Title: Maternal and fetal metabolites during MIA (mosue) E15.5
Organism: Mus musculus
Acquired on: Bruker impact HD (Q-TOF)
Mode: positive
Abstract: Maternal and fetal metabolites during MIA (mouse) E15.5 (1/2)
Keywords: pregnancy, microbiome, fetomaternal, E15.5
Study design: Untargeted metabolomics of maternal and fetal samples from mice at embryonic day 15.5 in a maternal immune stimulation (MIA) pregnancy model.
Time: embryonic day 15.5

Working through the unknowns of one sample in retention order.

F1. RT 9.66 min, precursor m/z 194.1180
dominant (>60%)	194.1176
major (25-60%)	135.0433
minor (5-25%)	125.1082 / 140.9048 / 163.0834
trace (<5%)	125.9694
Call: Best ion formula, uncertain: C11H16NO2+.

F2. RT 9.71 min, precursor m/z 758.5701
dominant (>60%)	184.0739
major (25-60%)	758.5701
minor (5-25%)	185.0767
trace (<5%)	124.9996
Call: A weak lead: PC 34:2, C42H80NO8P, [M+H]+. (p = 0.54).
Fragment ions: 758.5701 = C42H81NO8P+ precursor | 184.0739 = C12H10NO+

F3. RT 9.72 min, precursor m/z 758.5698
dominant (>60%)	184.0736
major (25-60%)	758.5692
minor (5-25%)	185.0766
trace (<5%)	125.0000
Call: A weak lead: PC 34:2, C42H80NO8P, [M+H]+. (p = 0.54).
Fragment ions: 758.5692 = C42H81NO8P+ precursor | 184.0736 = C5H15NO4P+

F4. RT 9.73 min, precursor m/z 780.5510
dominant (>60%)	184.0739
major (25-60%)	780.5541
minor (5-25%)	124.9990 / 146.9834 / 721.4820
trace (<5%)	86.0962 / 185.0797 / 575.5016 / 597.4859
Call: Best ion formula, uncertain: C42H80NNaO8P+. Class: Glycerophospholipids. (p = 0.62).
Fragment ions: 780.5541 = C42H80NNaO8P+ precursor | 184.0739 = C12H10NO+ | 146.9834 = C4H4O4P+

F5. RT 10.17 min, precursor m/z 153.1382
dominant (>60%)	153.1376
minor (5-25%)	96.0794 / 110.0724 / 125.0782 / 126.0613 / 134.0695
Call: Composition C9H17N2+; not identified further.

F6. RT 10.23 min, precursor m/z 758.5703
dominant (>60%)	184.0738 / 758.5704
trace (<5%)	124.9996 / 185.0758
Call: A weak lead: PC 34:2, C42H80NO8P, [M+H]+. (p = 0.54)

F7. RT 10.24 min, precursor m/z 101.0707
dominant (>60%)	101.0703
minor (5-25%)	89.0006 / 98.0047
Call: Best ion formula, uncertain: C4H9N2O+. A better scan would help confirm this.

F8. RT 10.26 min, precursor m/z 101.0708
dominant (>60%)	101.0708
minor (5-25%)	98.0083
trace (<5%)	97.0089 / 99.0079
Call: Best ion formula, uncertain: C4H9N2O+.

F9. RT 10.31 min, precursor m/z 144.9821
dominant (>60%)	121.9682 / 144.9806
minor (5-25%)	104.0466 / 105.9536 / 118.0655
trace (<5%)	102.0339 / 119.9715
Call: Reads as inorganic or metal-containing ion. A better scan would help confirm this. (p = 0.78)

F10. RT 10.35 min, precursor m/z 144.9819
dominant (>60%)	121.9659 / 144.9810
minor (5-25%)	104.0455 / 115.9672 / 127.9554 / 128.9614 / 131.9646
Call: Reads as inorganic or metal-containing ion. (p = 0.80)

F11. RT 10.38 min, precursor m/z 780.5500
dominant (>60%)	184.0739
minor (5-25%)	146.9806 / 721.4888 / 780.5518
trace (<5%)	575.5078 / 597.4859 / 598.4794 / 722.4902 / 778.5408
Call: Best ion formula, uncertain: C42H80NNaO8P+. Class: Glycerophospholipids. (p = 0.62).
Fragment ions: 780.5518 = C42H80NNaO8P+ precursor | 184.0739 = C12H10NO+ | 146.9806 = C2H5NaO4P+

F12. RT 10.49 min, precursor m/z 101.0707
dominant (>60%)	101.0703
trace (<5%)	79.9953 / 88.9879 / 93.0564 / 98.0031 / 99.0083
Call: Best ion formula, uncertain: C4H9N2O+.

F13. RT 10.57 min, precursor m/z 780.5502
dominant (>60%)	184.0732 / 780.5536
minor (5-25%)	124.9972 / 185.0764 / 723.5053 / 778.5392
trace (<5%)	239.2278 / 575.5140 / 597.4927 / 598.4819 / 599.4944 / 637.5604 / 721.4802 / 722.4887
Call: C44H79NO8P+; most likely C44H78NO8P as [M+H]+. No structure assigned. Class: Glycerophospholipids. (p = 0.81).
Fragment ions: 780.5536 = C44H79NO8P+ precursor | 721.4802 = C41H70O8P+ loss of C3H9N | 184.0732 = C5H15NO4P+

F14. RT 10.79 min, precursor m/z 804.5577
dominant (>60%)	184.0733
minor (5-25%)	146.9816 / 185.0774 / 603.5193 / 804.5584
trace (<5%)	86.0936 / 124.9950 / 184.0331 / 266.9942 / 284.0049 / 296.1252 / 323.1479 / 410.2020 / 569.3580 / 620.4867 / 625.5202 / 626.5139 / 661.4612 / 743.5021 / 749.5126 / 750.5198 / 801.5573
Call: C46H79NO8P+; most likely C46H78NO8P as [M+H]+. No structure assigned. (p = 0.74).
Fragment ions: 804.5584 = C46H79NO8P+ precursor | 626.5139 = C40H68NO4+ | 184.0733 = C5H15NO4P+

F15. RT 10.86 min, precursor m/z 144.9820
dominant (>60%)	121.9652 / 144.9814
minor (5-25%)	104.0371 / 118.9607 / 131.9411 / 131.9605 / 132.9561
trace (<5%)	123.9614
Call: Reads as inorganic or metal-containing ion. (p = 0.80)

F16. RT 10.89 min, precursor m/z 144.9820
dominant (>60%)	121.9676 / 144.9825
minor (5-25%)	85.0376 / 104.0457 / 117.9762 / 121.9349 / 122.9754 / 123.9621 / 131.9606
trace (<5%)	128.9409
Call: Reads as inorganic or metal-containing ion. (p = 0.80)

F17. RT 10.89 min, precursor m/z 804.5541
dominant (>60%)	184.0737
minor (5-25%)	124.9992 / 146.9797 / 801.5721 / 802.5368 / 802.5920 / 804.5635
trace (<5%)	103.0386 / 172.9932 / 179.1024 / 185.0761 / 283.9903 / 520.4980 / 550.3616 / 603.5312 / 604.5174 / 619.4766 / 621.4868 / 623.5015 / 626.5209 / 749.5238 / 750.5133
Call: C46H79NO8P+; most likely C46H78NO8P as [M+H]+. No structure assigned. Class: Glycerophospholipids. A better scan would help confirm this. (p = 0.86).
Fragment ions: 550.3616 = C31H53NO5P+ | 124.9992 = C2H6O4P+

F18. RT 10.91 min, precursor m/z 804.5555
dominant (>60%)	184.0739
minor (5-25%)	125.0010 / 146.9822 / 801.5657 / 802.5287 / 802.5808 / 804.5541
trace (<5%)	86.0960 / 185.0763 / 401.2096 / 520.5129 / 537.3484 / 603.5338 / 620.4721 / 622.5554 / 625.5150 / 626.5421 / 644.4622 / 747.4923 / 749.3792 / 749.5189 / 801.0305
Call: C46H79NO8P+; most likely C46H78NO8P as [M+H]+. No structure assigned. Class: Glycerophospholipids. (p = 0.92).
Fragment ions: 804.5541 = C46H79NO8P+ precursor | 184.0739 = C12H10NO+ | 86.0960 = C5H12N+

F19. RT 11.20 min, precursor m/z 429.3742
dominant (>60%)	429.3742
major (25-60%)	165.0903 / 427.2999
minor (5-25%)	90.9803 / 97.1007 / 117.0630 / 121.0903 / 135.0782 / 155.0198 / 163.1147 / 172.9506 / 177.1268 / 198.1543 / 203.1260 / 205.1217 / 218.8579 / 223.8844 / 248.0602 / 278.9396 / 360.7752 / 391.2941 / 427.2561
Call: Composition C29H49O2+; not identified further. A better scan would help confirm this.

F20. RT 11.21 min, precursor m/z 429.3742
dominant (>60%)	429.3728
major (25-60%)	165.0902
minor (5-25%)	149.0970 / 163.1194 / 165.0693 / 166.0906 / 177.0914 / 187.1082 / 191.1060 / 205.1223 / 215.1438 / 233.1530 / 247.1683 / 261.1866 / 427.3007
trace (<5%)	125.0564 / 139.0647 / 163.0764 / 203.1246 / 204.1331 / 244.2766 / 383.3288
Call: Composition C29H49O2+; not identified further. A better scan would help confirm this. (p = 0.94).
Fragment ions: 429.3728 = C29H49O2+ precursor | 383.3288 = C27H43O+ loss of C2H6O | 247.1683 = C16H23O2+ | 233.1530 = C15H21O2+ | 205.1223 = C13H17O2+ | 191.1060 = C12H15O2+ | 177.0914 = C11H13O2+ | 165.0902 = C10H13O2+

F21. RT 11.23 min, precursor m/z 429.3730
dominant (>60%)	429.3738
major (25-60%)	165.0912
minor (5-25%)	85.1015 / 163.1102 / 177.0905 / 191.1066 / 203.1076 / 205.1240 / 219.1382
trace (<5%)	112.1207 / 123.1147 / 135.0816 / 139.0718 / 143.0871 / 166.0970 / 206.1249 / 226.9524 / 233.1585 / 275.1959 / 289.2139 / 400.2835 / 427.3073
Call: Composition C29H49O2+; not identified further. A better scan would help confirm this. (p = 0.97).
Fragment ions: 429.3738 = C29H49O2+ precursor | 289.2139 = C19H29O2+ | 219.1382 = C14H19O2+ | 191.1066 = C12H15O2+ | 177.0905 = C11H13O2+ | 165.0912 = C10H13O2+ | 163.1102 = C11H15O+ | 85.1015 = C6H13+

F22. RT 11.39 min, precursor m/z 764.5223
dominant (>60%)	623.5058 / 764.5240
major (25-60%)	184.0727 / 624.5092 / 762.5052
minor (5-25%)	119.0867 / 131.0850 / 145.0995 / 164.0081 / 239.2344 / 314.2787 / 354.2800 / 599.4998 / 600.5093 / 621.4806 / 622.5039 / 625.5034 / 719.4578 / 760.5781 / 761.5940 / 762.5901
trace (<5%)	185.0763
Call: Composition C43H75NO8P+; not identified further.
